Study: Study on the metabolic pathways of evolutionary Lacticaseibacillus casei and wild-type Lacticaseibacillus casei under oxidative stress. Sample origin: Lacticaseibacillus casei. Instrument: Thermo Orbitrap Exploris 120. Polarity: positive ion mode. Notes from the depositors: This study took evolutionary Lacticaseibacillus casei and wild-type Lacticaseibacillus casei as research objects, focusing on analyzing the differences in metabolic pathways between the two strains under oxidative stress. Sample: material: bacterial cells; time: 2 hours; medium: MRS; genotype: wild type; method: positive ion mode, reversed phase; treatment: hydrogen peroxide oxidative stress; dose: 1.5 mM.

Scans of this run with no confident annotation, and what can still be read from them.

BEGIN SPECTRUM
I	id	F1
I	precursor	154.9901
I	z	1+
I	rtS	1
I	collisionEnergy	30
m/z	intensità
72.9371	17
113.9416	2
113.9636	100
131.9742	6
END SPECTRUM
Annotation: Reads as inorganic or metal-containing ion.

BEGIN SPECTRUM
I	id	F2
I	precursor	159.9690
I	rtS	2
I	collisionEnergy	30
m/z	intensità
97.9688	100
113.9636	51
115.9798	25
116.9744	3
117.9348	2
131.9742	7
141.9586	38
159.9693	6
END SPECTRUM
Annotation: Reads as inorganic or metal-containing ion.

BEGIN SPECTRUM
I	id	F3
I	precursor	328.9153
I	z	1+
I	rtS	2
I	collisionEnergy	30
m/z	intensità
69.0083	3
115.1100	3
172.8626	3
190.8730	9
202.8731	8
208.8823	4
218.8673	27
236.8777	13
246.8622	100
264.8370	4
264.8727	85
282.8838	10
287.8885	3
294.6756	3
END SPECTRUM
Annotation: Reads as inorganic or metal-containing ion.
